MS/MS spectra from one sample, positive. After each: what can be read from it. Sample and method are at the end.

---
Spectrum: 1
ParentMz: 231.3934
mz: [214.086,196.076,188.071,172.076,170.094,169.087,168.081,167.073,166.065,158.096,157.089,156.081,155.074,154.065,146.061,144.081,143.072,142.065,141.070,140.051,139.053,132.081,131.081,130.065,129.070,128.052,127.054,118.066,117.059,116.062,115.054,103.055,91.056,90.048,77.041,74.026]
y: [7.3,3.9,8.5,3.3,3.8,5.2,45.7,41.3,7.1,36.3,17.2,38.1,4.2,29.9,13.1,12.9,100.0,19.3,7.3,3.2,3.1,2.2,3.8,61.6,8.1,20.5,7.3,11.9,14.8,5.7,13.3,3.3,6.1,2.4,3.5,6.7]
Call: Unknown. Eluted at 5.5 min.

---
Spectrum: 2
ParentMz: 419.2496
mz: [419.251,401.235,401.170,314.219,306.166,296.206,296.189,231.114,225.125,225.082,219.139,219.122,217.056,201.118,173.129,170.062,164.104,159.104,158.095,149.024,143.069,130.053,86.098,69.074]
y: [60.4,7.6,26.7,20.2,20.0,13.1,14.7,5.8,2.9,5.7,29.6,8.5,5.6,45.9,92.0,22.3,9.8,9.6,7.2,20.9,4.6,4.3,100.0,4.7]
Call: Ion C18H35N4O7+, likely [M+H]+ of C18H34N4O7; structure open. Eluted at 5.5 min.

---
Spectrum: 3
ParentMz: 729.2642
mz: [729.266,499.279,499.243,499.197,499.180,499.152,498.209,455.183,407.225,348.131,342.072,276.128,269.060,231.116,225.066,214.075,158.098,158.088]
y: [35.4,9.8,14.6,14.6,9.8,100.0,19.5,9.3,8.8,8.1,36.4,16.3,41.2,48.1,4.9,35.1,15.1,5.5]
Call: Ranked ion formulas (unconfirmed): C39H41N2O12+, score 0.44; C27H45N4O19+, score 0.17. Eluted at 5.5 min.

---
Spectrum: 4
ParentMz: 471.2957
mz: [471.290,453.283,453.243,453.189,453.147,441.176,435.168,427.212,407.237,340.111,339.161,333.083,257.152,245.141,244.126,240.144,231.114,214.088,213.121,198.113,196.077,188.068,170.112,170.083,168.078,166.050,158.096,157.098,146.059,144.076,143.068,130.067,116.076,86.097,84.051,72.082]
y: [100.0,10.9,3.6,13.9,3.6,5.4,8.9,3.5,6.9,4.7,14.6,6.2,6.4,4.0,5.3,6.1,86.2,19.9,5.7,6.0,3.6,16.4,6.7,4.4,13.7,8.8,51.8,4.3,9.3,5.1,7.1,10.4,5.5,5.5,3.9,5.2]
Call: Low-mass fragments fit 158.096 C11H12N+, 144.076 C5H10N3O2+, 86.097 C5H12N+. Eluted at 5.5 min.

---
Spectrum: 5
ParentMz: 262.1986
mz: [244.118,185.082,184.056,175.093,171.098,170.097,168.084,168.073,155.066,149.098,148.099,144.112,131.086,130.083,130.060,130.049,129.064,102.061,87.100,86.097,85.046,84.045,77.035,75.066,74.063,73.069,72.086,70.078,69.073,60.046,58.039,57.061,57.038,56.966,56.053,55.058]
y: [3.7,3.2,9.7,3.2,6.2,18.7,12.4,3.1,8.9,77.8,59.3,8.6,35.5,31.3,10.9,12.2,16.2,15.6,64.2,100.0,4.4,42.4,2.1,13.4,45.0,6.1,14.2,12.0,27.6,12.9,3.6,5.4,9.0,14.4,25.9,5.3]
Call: Low-mass fragments fit 60.046 C2H6NO+. Eluted at 5.6 min.

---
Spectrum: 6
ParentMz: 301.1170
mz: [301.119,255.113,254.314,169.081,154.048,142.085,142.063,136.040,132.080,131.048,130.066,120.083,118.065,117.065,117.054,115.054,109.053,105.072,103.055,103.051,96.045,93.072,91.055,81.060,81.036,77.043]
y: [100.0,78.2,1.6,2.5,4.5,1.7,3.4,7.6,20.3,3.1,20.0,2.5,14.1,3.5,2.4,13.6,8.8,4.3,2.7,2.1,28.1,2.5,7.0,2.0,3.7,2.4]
assignment: ["precursor","C15H15N2O2+ loss of CH2O2",null,null,null,null,null,"C7H6NO2+ loss of C9H11NO2","C9H10N+ loss of C7H7NO4",null,"C9H8N+ loss of C7H9NO4",null,"C8H8N+ loss of C8H9NO4","C4H9N2O2+ loss of C12H8O2",null,"C9H7+ loss of C7H10N2O4","C6H7NO+•",null,null,null,"C5H6NO+",null,"C7H7+",null,null,null]
Call: Ion C16H17N2O4+, likely [M]+ of C16H17N2O4; structure open. Eluted at 5.6 min.
Chance of each structure for C16H17N2O4 [M]+: O=C(C[n+]1cccc(O)c1)NC(Cc1ccccc1)C(=O)O (in silico): 0.20; other: 0.80

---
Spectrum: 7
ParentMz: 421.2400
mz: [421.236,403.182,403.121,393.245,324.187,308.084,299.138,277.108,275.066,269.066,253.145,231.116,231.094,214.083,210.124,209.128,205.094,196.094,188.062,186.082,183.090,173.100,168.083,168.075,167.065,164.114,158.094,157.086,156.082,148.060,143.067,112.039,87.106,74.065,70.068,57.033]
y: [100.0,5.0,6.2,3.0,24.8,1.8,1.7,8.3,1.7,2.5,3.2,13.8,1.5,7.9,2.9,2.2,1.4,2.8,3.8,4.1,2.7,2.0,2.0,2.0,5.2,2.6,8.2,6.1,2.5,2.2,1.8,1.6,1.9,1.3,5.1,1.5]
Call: Precursor loses CO to 393.245. Low-mass fragments fit 157.086 C8H13O3+, 112.039 C5H6NO2+, 57.033 C3H5O+. Eluted at 5.6 min.

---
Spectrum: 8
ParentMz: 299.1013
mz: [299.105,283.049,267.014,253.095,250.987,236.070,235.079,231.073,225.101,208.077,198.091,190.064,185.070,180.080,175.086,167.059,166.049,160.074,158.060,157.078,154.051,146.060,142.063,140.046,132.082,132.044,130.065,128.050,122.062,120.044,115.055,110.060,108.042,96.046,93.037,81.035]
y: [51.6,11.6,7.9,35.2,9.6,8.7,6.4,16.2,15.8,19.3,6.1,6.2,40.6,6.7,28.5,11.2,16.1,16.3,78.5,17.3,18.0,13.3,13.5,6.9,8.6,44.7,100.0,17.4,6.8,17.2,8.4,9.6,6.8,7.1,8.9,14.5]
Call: Precursor loses C2H2O3 to 225.101, C5H8O4 to 167.059. Low-mass fragments fit 154.051 C7H8NO3+, 132.082 C9H10N+, 130.065 C9H8N+, 128.050 C9H6N+, 115.055 C9H7+. Eluted at 5.6 min.

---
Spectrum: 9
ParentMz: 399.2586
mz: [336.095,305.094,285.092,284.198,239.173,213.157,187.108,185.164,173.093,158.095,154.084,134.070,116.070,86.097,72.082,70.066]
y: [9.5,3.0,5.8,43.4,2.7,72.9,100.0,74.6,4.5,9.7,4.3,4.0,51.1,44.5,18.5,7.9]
assignment: [null,null,null,"C14H26N3O3+ loss of C5H9NO2",null,null,"C8H15N2O3+","C10H21N2O+","C7H13N2O3+",null,null,null,"C5H10NO2+","C5H12N+",null,"C4H8N+"]
Call: Ion C19H35N4O5+, likely [M+H]+ of C19H34N4O5; structure open. Eluted at 5.6 min.
Chance of each structure for C19H34N4O5 [M+H]+: CCC(C)C(N)C(=O)NC(C(=O)NC(C)C(=O)N1CCCC1C(=O)O)C(C)C (in silico): 0.06; CC(C)CC(N)C(=O)NC(C(=O)NC(C)C(=O)N1CCCC1C(=O)O)C(C)C (in silico): 0.06; other: 0.88

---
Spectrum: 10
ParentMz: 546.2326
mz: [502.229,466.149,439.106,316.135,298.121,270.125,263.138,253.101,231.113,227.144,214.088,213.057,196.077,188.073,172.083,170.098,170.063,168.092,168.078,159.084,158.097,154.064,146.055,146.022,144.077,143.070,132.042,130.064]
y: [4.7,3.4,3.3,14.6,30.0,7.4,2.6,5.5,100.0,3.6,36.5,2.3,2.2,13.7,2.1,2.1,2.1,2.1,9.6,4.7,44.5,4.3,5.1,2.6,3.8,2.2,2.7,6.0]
assignment: [null,null,null,"C21H18NO2+",null,null,null,"C20H13+","C13H15N2O2+",null,null,null,null,null,null,null,null,null,"C7H10N3O2+",null,"C11H12N+",null,"C4H8N3O3+",null,null,null,null,"C9H8N+"]
Call: Ion C29H32N5O6+, likely [M+H]+ of C29H31N5O6; structure open. Likely class: Carboxylic acids and derivatives. Eluted at 5.6 min.

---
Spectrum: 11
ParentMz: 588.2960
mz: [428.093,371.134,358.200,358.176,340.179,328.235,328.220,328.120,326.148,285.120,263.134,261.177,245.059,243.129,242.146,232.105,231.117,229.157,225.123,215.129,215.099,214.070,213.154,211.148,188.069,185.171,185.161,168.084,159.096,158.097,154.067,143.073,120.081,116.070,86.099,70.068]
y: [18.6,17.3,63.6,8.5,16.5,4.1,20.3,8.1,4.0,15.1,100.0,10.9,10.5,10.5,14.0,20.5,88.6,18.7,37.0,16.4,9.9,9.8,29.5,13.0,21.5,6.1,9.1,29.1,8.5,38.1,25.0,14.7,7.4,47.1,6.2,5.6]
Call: Low-mass fragments fit 158.097 C11H12N+, 120.081 C8H10N+, 116.070 C5H10NO2+. Eluted at 5.6 min.

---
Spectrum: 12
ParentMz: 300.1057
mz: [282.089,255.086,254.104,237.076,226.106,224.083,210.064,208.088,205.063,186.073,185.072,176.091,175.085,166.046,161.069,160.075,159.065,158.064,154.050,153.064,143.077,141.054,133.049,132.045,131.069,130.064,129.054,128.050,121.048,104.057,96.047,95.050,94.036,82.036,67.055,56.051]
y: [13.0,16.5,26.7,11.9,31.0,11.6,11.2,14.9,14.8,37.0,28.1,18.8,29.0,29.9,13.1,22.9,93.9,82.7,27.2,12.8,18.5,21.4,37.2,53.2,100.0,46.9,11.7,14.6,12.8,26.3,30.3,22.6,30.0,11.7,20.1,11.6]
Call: Best ion formula, uncertain: C16H15N2O4+. What was isolated is the M+1 isotope of that ion. Eluted at 5.6 min.

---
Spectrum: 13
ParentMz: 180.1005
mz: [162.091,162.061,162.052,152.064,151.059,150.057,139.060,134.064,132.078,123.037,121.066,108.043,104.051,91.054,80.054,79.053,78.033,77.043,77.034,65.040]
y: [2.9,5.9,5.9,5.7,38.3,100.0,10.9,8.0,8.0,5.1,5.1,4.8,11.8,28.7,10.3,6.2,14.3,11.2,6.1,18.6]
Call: Ion C10H14NO2+, likely [M+H]+ of C10H13NO2; structure open. Much of the strong signal is not assigned to this ion. Eluted at 5.6 min.

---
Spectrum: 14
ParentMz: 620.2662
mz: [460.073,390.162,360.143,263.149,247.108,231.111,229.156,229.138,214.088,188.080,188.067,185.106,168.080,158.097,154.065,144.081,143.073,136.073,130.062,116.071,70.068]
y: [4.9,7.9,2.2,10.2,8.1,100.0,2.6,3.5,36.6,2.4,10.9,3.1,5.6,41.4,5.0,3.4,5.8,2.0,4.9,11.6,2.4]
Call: Low-mass fragments fit 158.097 C11H12N+, 116.071 C5H10NO2+. Eluted at 5.6 min.

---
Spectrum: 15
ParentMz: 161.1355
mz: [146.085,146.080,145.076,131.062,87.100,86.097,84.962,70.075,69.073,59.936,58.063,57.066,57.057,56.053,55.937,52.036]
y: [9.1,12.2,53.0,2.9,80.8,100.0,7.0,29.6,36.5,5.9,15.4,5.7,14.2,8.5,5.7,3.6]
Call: Best ion formula, uncertain: C8H18NO2+. What was isolated is the M+1 isotope of that ion. Eluted at 5.6 min.

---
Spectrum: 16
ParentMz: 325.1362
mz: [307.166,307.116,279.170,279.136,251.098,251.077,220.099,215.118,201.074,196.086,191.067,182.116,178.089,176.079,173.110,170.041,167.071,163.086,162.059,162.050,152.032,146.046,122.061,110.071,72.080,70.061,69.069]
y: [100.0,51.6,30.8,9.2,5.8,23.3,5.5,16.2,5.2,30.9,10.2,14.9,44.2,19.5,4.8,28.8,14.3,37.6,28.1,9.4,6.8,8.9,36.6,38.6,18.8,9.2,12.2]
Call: Precursor loses C6H10O5 to 163.086. Low-mass fragments fit 72.080 C4H10N+, 69.069 C5H9+. Eluted at 5.6 min.

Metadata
Source given for the study: vinegar
MS platform: Agilent 5977B,  TripleTOF5600
Material: commercial vinegar
Data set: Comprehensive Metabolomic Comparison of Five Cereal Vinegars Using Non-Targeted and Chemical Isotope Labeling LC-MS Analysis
